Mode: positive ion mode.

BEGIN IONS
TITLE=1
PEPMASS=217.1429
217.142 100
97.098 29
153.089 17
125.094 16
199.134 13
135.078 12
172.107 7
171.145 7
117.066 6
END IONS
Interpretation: The ion is C11H21O4+. This scan alone may not settle the call. Eluted at 256 s.

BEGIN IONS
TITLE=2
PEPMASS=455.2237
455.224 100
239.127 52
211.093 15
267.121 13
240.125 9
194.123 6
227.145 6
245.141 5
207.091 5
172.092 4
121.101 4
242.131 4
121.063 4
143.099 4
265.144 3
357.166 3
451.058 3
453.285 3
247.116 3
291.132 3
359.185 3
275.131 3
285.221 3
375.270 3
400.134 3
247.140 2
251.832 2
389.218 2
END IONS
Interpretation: Best ion formula, uncertain: C21H36NaO9+. Eluted at 258 s.
Annotated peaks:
m/z 455.224 C21H36NaO9+ precursor
m/z 389.218 C19H33O8+ (C2H3NaO lost)
m/z 285.221 C20H29O+
m/z 265.144 C15H21O4+
m/z 211.093 C9H16NaO4+
m/z 121.101 C9H13+
m/z 121.063 C6H10NaO+

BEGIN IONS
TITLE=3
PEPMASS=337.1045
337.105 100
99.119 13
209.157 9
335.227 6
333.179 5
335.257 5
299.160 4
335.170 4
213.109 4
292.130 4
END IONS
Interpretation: Best ion formula, uncertain: C18H18NaO5+. Another ion of the same compound would help confirm this. Eluted at 258 s.

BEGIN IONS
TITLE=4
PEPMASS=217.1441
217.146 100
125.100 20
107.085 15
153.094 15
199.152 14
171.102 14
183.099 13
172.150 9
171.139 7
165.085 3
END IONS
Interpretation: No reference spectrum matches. No formula scored well. Precursor loses CH2O2 to 171.139, C2H6O to 171.102. Eluted at 259 s.

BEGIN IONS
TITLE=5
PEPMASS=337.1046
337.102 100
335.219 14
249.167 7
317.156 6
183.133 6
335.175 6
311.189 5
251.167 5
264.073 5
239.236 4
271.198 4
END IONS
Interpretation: Best ion formula, uncertain: C18H18NaO5+. Another ion of the same compound would help confirm this. Eluted at 261 s.

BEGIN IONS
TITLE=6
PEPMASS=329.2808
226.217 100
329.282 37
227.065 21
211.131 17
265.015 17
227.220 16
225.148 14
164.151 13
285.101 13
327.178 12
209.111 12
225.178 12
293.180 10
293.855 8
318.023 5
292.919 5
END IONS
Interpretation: The ion is C18H37N2O3+. This scan alone may not settle the call. Eluted at 262 s.

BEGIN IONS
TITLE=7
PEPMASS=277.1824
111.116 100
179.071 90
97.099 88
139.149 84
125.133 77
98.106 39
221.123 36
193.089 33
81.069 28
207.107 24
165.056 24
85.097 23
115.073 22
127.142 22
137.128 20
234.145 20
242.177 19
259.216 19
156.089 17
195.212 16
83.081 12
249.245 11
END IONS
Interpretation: Best ion formula, uncertain: C14H29O3S+. Much of the strong signal is not assigned to this ion. Eluted at 281 s.

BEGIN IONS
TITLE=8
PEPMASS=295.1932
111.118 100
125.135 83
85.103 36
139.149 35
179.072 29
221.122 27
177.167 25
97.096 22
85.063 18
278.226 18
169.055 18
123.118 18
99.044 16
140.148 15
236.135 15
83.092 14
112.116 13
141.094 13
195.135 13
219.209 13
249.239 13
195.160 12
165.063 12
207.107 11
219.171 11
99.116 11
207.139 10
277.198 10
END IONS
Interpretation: Likely formula C14H30O4S ([M+H]+, ion C14H31O4S+). Much of the strong signal is not assigned to this ion. Eluted at 282 s.

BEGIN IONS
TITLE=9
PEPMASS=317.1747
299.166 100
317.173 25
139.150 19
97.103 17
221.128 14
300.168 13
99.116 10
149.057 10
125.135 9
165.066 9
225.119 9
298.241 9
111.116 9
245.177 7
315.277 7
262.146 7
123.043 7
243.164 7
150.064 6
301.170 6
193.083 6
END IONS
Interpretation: Best ion formula, uncertain: C19H25O4+. This scan alone may not settle the call. Eluted at 282 s.
Annotated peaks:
m/z 317.173 C19H25O4+ precursor
m/z 299.166 C19H23O3+ (H2O lost)
m/z 123.043 C7H7O2+
m/z 111.116 C8H15+
m/z 99.116 C7H15+

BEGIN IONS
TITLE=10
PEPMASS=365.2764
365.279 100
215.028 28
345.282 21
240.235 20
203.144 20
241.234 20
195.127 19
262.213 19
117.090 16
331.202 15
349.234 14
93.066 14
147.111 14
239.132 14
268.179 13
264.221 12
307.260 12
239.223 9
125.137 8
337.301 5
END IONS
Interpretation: The ion is C19H38N2NaO3+. This scan alone may not settle the call. Eluted at 283 s.

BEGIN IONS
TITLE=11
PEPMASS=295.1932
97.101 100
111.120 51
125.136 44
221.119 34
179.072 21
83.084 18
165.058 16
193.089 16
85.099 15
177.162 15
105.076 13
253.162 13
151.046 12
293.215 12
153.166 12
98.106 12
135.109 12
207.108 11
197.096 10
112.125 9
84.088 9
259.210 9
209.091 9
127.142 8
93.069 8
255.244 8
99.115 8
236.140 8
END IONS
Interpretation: Best ion formula, uncertain: C14H31O4S+. Much of the strong signal is not assigned to this ion. Eluted at 283 s.

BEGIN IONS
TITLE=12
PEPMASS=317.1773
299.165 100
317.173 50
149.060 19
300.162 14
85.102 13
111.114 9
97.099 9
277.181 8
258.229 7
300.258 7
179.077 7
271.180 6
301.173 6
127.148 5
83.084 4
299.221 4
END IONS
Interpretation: Likely formula C14H30O4S ([M+Na]+, ion C14H30NaO4S+). Another ion of the same compound would help confirm this. Eluted at 285 s.
Annotated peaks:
m/z 317.173 C14H30NaO4S+ precursor
m/z 299.165 C14H28NaO3S+ (H2O lost)
m/z 277.181 C14H29O3S+ (HNaO lost)
m/z 127.148 C9H19+
m/z 85.102 C6H13+

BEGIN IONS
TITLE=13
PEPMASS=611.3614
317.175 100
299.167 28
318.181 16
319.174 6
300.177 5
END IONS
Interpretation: Best ion formula, uncertain: C28H60NaO8S2+. Eluted at 285 s.

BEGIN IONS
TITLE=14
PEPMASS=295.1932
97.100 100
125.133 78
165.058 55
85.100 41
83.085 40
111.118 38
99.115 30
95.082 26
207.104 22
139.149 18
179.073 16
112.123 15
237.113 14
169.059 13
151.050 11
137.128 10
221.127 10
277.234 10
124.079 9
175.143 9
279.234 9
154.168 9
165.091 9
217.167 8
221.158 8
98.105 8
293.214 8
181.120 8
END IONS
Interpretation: Likely formula C14H30O4S ([M+H]+, ion C14H31O4S+). Eluted at 286 s.
Annotated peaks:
m/z 237.113 C10H21O4S+ (C4H10 lost)
m/z 221.158 C11H25O2S+ (C3H6O2 lost)
m/z 207.104 C9H19O3S+ (C5H12O lost)
m/z 179.073 C7H15O3S+
m/z 165.058 C6H13O3S+
m/z 139.149 C10H19+
m/z 125.133 C9H17+
m/z 97.100 C7H13+
m/z 83.085 C6H11+
Ranked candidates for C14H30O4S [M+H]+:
sodium-tetradecyl-sulfate, CCCCC(CC)CCC(CC(C)C)OS(=O)(=O)O 32%
7-hydroxytetradecane-2-sulfonic acid, CCCCCCCC(O)CCCCC(C)S(=O)(=O)O 6%
2-hydroxytetradecane-1-sulfonic acid, CCCCCCCCCCCCC(O)CS(=O)(=O)O 6%
10-hydroxytetradecane-2-sulfonic acid, CCCCC(O)CCCCCCCC(C)S(=O)(=O)O 6%
10-hydroxytetradecane-4-sulfonic acid, CCCCC(O)CCCCCC(CCC)S(=O)(=O)O 5%
not listed 45%

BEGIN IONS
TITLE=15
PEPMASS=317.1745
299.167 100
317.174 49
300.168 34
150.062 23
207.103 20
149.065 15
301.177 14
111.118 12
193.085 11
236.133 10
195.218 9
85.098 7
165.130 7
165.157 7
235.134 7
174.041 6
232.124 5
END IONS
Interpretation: Best ion formula, uncertain: C19H25O4+. This scan alone may not settle the call. Eluted at 286 s.

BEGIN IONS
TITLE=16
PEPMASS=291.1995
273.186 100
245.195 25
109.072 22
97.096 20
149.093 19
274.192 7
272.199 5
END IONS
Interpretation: Likely formula C15H30O3S ([M+H]+, ion C15H31O3S+). Eluted at 286 s.
Annotated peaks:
m/z 273.186 C15H29O2S+ (H2O lost)
m/z 245.195 C14H29OS+ (CH2O2 lost)

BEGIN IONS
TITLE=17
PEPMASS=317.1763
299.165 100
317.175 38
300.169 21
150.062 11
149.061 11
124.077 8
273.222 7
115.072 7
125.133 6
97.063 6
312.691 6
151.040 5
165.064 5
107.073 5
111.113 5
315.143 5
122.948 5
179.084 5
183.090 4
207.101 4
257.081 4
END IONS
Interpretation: Best ion formula, uncertain: C19H25O4+. This scan alone may not settle the call. Eluted at 287 s.
Annotated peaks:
m/z 317.175 C19H25O4+ precursor
m/z 299.165 C19H23O3+ (H2O lost)
m/z 151.040 C8H7O3+
m/z 125.133 C9H17+
m/z 97.063 C6H9O+

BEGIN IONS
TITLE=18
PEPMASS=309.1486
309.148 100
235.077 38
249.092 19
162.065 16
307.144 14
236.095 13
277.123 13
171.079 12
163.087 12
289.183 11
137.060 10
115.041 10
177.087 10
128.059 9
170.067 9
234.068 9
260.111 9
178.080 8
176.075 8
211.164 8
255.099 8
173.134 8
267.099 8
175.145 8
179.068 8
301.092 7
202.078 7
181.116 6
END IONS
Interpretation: Likely formula C20H20O3 ([M+H]+, ion C20H21O3+). Eluted at 287 s.

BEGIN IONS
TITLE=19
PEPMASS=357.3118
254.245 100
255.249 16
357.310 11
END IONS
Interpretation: Tentatively carboxymethyl-dimethyl-[3-(tridecanoylamino)propyl]azanium, CCCCCCCCCCCCC(=O)NCCC[N+](C)(C)CC(=O)[O-] or a related isomer (C20H40N2O3, [M+H]+). Eluted at 292 s.
Annotated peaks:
m/z 357.310 C20H41N2O3+ precursor
m/z 254.245 C16H32NO+
Ranked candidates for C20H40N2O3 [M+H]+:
carboxymethyl-dimethyl-[3-(tridecanoylamino)propyl]azanium, CCCCCCCCCCCCC(=O)NCCC[N+](C)(C)CC(=O)[O-] 51%
not listed 49%

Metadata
Sample origin: Homo sapiens
Acquired on: maXis
Preparation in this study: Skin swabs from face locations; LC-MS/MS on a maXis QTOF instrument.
Run details: treatment: Colgate facial cleanser; time: day 14, 24 hours after use; material: facial skin swab
Title: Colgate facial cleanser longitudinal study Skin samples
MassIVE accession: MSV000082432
